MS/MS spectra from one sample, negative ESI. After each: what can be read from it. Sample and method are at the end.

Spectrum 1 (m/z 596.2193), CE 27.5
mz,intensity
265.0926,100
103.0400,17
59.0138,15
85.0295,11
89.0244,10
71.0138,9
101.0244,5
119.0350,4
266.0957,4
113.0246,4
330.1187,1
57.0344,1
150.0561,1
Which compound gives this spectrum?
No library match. No confident formula. By mass alone: 103.0400 C4H7O3-, 101.0244 C4H5O3-, 89.0244 C3H5O3-, 85.0295 C4H5O2-, 71.0138 C3H3O2-, 59.0138 C2H3O2-.

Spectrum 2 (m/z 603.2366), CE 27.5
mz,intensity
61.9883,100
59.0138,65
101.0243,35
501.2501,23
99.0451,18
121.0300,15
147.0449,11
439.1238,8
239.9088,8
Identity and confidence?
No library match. No confident formula. By mass alone: 101.0243 C4H5O3-, 99.0451 C5H7O2-, 59.0138 C2H3O2-.

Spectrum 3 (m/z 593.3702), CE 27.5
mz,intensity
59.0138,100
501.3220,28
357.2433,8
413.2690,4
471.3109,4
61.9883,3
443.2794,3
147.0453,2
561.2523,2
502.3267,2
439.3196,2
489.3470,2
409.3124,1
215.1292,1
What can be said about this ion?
Tentative composition C33H53O9-.
Peak formulas, by exact mass: 59.0138 = C2H3O2-; 501.3220 = C30H45O6-

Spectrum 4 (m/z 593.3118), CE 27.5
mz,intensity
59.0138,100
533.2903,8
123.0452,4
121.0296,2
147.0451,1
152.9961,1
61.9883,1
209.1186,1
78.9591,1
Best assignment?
Tentative composition C35H45O8-.
Peak formulas, by exact mass: 59.0138 = C2H3O2-

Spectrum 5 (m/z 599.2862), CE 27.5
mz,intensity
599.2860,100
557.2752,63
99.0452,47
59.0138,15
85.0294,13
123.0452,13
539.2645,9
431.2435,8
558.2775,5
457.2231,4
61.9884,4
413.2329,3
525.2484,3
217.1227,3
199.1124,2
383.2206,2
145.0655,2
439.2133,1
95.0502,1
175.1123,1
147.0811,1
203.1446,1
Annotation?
Ion formula C33H43O10-; adduct and structure open.
Peak formulas, by exact mass: 59.0138 = C2H3O2-; 85.0294 = C4H5O2-; 99.0452 = C5H7O2-; 123.0452 = C7H7O2-; 457.2231 = C26H33O7-; 599.2860 = precursor

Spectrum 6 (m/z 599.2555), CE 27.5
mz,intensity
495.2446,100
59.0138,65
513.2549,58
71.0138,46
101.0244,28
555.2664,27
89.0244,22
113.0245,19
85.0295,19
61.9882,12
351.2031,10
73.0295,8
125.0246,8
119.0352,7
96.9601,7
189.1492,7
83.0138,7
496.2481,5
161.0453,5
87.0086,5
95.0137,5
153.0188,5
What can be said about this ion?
Tentative composition C25H43O16-.
Peak formulas, by exact mass: 59.0138 = C2H3O2-; 71.0138 = C3H3O2-; 73.0295 = C3H5O2-; 83.0138 = C4H3O2-; 85.0295 = C4H5O2-; 87.0086 = C3H3O3-; 89.0244 = C3H5O3-; 95.0137 = C5H3O2-; 101.0244 = C4H5O3-; 113.0245 = C5H5O3-; 119.0352 = C4H7O4-; 125.0246 = C6H5O3-; 153.0188 = C7H5O4-; 161.0453 = C6H9O5-; 189.1492 = C10H21O3-; 351.2031 = C16H31O8-; 495.2446 = C22H39O12-; 513.2549 = C22H41O13-; 555.2664 = C24H43O14-

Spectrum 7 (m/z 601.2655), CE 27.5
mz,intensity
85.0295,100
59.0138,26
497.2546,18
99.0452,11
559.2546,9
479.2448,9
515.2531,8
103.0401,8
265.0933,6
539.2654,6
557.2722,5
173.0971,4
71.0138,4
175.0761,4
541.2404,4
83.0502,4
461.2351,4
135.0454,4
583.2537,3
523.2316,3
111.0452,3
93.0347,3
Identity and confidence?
C32H41O11-; most likely C32H42O11 as [M-H]-. No structure assigned.
Peak formulas, by exact mass: 59.0138 = C2H3O2-; 71.0138 = C3H3O2-; 85.0295 = C4H5O2-; 99.0452 = C5H7O2-; 103.0401 = C4H7O3-; 173.0971 = C12H13O-; 175.0761 = C11H11O2-; 265.0933 = C10H17O8-; 479.2448 = C29H35O6-; 497.2546 = C29H37O7-; 539.2654 = C31H39O8-; 559.2546 = C30H39O10-

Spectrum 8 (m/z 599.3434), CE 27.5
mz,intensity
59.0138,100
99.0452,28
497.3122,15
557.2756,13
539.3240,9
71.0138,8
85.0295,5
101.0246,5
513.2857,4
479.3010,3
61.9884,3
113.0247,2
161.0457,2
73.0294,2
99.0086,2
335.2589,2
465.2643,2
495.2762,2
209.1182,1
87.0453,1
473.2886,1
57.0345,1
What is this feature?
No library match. No confident formula. By mass alone: 99.0452 C5H7O2-, 85.0295 C4H5O2-, 71.0138 C3H3O2-, 59.0138 C2H3O2-.

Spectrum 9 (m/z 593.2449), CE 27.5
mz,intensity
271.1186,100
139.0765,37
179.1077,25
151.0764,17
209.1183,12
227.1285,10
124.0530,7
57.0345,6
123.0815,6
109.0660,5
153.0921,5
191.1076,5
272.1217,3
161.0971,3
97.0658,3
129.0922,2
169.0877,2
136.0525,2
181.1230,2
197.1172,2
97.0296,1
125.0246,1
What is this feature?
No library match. No confident formula. By mass alone: 123.0815 C8H11O-, 109.0660 C7H9O-, 57.0345 C3H5O-.

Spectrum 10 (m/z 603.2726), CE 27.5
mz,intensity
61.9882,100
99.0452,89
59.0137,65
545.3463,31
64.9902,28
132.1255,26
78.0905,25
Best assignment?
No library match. No confident formula. By mass alone: 99.0452 C5H7O2-, 59.0137 C2H3O2-.

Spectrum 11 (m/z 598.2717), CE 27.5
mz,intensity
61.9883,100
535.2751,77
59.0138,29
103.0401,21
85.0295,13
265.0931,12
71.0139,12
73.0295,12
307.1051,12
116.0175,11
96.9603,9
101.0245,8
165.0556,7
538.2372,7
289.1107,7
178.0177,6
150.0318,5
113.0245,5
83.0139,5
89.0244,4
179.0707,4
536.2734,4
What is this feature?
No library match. No confident formula. By mass alone: 150.0318 C6H4N3O2-, 103.0401 C4H7O3-, 101.0245 C4H5O3-, 85.0295 C4H5O2-, 73.0295 C3H5O2-, 71.0139 C3H3O2-, 59.0138 C2H3O2-.

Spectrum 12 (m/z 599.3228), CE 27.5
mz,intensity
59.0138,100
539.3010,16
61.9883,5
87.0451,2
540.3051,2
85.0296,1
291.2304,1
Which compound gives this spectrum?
Tentative composition C34H47O9-.
Peak formulas, by exact mass: 59.0138 = C2H3O2-

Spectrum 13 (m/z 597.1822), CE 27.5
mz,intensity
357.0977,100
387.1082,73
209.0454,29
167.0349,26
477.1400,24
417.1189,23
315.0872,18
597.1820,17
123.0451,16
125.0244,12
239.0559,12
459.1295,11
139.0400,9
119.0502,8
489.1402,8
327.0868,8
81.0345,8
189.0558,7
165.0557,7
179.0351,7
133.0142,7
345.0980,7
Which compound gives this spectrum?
Ion formula C27H33O15-; adduct and structure open.

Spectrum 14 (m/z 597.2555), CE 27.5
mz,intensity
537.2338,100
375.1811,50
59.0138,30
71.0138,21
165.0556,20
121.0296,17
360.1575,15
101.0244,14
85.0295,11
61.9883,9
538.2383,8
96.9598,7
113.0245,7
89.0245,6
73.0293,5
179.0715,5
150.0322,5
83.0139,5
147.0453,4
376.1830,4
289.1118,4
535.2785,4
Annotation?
C29H41O13-; most likely C27H38O11 as [M+CH3COO]-. No structure assigned.
Peak formulas, by exact mass: 59.0138 = C2H3O2-; 71.0138 = C3H3O2-; 73.0293 = C3H5O2-; 83.0139 = C4H3O2-; 85.0295 = C4H5O2-; 89.0245 = C3H5O3-; 101.0244 = C4H5O3-; 113.0245 = C5H5O3-; 121.0296 = C7H5O2-; 147.0453 = C9H7O2-; 165.0556 = C9H9O3-; 179.0715 = C10H11O3-; 375.1811 = C21H27O6-

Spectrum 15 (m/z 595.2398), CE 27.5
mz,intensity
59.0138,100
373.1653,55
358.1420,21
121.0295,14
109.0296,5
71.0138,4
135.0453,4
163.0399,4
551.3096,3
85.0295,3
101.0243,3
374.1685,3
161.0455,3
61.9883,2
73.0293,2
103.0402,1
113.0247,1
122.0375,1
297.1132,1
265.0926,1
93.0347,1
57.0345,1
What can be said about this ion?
C29H39O13-; most likely C27H36O11 as [M+CH3COO]-. No structure assigned.
Peak formulas, by exact mass: 59.0138 = C2H3O2-; 71.0138 = C3H3O2-; 109.0296 = C6H5O2-; 121.0295 = C7H5O2-; 135.0453 = C8H7O2-; 358.1420 = C20H22O6-•

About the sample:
Source given for the study: Melia azedarach
Instrument: Q Exactive
Data set: Reference metabolome of Melia azedarach, several tissues, redundant spectra removed
